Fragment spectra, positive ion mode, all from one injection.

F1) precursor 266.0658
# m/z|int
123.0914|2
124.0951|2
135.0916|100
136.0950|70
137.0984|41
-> Best ion formula, uncertain: C12H12NO6+. Another ion of the same compound would help confirm this. Some main peaks are unassigned, so the spectrum may be mixed. RT = 178 s

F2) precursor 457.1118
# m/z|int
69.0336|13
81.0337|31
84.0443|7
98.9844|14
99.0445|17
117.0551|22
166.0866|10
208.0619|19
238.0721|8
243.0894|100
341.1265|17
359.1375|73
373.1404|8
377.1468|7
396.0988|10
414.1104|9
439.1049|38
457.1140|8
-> Likely flavin mononucleotide, Cc1cc2nc3c(O)nc(=O)nc-3n(CC(O)C(O)C(O)COP(=O)(O)O)c2cc1C (C17H21N4O9P, [M+H]+). (p = 0.85). RT = 171 s.
Assigned peaks: 69.0336 = C4H5O+ | 81.0337 = C5H5O+ | 84.0443 = C4H6NO+ | 99.0445 = C5H7O2+ | 117.0551 = C5H9O3+ | 166.0866 = C9H12NO2+ | 208.0619 = C13H8N2O+• | 243.0894 = C10H16N2O3P+ | 341.1265 = C15H22N2O5P+ | 457.1140 = C17H22N4O9P+ (precursor)
Ranked candidates for C17H21N4O9P [M+H]+: flavin mononucleotide, Cc1cc2nc3c(O)nc(=O)nc-3n(CC(O)C(O)C(O)COP(=O)(O)O)c2cc1C: 0.85 | Cc1cc2nc3c(=O)[nH]c(=O)nc-3n(CC(O)C(OP(=O)(O)O)C(O)CO)c2cc1C: 0.03 | other: 0.12

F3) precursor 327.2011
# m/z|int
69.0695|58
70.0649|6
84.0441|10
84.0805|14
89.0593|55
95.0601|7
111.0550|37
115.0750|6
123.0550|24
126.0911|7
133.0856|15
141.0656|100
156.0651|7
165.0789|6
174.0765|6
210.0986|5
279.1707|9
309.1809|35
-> Low-mass fragments fit 156.0651 C7H10NO3+, 141.0656 C6H9N2O2+, 133.0856 C6H13O3+, 126.0911 C7H12NO+, 123.0550 C6H7N2O+, 115.0750 C6H11O2+, 111.0550 C5H7N2O+, 95.0601 C5H7N2+, 89.0593 C4H9O2+, 84.0805 C5H10N+, 84.0441 C4H6NO+, 70.0649 C4H8N+, 69.0695 C5H9+. Often a marker: 89.0593 (polyethylene glycol unit); isomers are possible. RT = 179 s

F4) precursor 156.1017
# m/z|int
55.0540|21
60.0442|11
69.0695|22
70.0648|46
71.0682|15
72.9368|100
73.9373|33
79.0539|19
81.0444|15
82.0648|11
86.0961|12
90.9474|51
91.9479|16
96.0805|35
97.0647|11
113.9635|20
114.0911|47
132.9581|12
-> Likely formula C8H13NO2 ([M+H]+, ion C8H14NO2+). Some main peaks are unassigned, so the spectrum may be mixed. RT = 179 s

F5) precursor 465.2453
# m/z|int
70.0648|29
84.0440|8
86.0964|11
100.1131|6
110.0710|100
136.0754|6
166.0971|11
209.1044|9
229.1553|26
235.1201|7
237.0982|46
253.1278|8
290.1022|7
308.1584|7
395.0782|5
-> Best ion formula, uncertain: C21H33N6O6+. (p = 0.64). RT = 172 s.
Assigned peaks: 70.0648 = C4H8N+ | 84.0440 = C4H6NO+ | 86.0964 = C5H12N+ | 110.0710 = C5H8N3+ | 136.0754 = C8H10NO+ | 166.0971 = C8H12N3O+ | 237.0982 = C10H13N4O3+ | 290.1022 = C15H16NO5+
Ranked candidates for C21H32N6O6 [M+H]+: CCC(C)C(NC(=O)C1CCCN1C(=O)C(Cc1cnc[nH]1)NC(=O)CNC(C)=O)C(=O)O (in silico): 0.13 | other: 0.87

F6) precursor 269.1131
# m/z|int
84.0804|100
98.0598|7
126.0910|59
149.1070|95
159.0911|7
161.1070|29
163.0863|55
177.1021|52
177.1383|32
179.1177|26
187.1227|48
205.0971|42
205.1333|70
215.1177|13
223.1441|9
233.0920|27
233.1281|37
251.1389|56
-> Likely formula C12H16N2O5 ([M+H]+, ion C12H17N2O5+). (p = 0.78). RT = 184 s.
Assigned peaks: 84.0804 = C5H10N+ | 98.0598 = C5H8NO+ | 126.0910 = C7H12NO+ | 149.1070 = C9H13N2+ | 159.0911 = C10H11N2+ | 161.1070 = C10H13N2+ | 163.0863 = C9H11N2O+ | 177.1021 = C10H13N2O+ (C2H4O4 lost) | 179.1177 = C10H15N2O+ (C2H2O4 lost) | 205.0971 = C11H13N2O2+ (CH2O2 + H2O lost) | 233.0920 = C12H13N2O3+ (2 H2O lost)

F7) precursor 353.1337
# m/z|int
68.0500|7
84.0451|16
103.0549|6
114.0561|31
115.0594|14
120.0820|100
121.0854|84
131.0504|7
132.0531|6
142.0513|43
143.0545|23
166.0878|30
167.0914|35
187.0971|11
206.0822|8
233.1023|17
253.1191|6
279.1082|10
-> Best ion formula, uncertain: C16H21N2O7+. This scan alone may not settle the call. RT = 175 s

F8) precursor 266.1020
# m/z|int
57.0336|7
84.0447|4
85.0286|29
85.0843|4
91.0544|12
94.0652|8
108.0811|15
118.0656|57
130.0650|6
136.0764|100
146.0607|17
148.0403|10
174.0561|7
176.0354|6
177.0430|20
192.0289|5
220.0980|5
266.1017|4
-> Best ion formula, uncertain: C13H16NO5+. (p = 0.73). RT = 175 s.
Assigned peaks: 57.0336 = C3H5O+ | 85.0286 = C4H5O2+ | 91.0544 = C7H7+ | 94.0652 = C6H8N+ | 108.0811 = C7H10N+ | 118.0656 = C8H8N+ | 130.0650 = C9H8N+ | 136.0764 = C8H10NO+ | 146.0607 = C9H8NO+ | 192.0289 = C9H6NO4+ (C4H10O lost) | 266.1017 = C13H16NO5+ (precursor)

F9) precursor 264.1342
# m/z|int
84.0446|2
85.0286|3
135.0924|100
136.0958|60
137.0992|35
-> Best ion formula, uncertain: C13H18N3O3+. This scan alone may not settle the call. (p = 0.71). RT = 180 s.
Assigned peaks: 135.0924 = C8H11N2+ | 136.0958 = C5H14NO3+

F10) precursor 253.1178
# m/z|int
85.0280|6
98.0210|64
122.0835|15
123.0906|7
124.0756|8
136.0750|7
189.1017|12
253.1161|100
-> Losses from the precursor: CH2O2 + H2O to 189.1017, C5H7NO3 to 124.0756. Low-mass fragments fit 136.0750 C8H10NO+, 124.0756 C7H10NO+, 85.0280 C4H5O2+. RT = 182 s

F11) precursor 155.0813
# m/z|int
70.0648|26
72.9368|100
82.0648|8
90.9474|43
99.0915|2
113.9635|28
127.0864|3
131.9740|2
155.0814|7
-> Best ion formula, uncertain: C7H11N2O2+. Some main peaks are unassigned, so the spectrum may be mixed. RT = 186 s

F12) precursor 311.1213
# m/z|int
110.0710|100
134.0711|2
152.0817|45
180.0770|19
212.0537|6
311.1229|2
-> Composition C12H20N2NaO6+; not identified further. This scan alone may not settle the call. RT = 171 s

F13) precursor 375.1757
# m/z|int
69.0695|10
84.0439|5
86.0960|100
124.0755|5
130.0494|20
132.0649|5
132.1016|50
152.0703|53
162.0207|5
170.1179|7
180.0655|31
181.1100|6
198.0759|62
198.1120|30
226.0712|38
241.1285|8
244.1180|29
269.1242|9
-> Best ion formula, uncertain: C16H27N2O8+. Another ion of the same compound would help confirm this. (p = 0.65). RT = 172 s.
Assigned peaks: 69.0695 = C5H9+ | 84.0439 = C4H6NO+ | 86.0960 = C5H12N+ | 124.0755 = C7H10NO+ | 130.0494 = C5H8NO3+ | 132.0649 = C5H10NO3+ | 132.1016 = C6H14NO2+ | 152.0703 = C8H10NO2+ | 170.1179 = C9H16NO2+ | 180.0655 = C9H10NO3+ | 198.0759 = C9H12NO4+ | 198.1120 = C10H16NO3+ | 226.0712 = C10H12NO5+ | 241.1285 = C9H21O7+ | 244.1180 = C11H18NO5+

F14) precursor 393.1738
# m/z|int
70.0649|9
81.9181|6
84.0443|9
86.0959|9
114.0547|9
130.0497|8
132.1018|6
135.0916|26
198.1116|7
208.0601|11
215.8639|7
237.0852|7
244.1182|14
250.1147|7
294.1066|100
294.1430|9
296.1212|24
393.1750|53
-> Low-mass fragments fit 135.0916 C8H11N2+, 132.1018 C6H14NO2+, 130.0497 C5H8NO3+, 114.0547 C5H8NO2+, 86.0959 C5H12N+, 84.0443 C4H6NO+, 70.0649 C4H8N+. RT = 170 s

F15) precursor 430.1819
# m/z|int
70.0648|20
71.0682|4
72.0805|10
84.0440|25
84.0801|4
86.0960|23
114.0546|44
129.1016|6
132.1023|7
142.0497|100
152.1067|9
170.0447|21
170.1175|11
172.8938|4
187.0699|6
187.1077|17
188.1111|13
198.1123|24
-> Best ion formula, uncertain: C18H28N3O9+. Another ion of the same compound would help confirm this. (p = 0.61). RT = 173 s.
Assigned peaks: 70.0648 = C4H8N+ | 72.0805 = C4H10N+ | 84.0440 = C4H6NO+ | 84.0801 = C5H10N+ | 86.0960 = C5H12N+ | 114.0546 = C5H8NO2+ | 129.1016 = C6H13N2O+ | 132.1023 = C6H14NO2+ | 142.0497 = C6H8NO3+ | 152.1067 = C9H14NO+ | 170.0447 = C7H8NO4+ | 170.1175 = C9H16NO2+ | 187.1077 = C8H15N2O3+ | 198.1123 = C10H16NO3+

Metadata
Source: Amycolatopsis japonicum
MS platform: Orbitrap ID-X
Study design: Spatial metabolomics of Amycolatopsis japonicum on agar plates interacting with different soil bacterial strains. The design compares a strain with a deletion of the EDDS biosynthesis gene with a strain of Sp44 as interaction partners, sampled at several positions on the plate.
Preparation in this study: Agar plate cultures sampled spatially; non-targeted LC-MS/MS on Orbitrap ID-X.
Sample metadata: setting: agar plate
Study: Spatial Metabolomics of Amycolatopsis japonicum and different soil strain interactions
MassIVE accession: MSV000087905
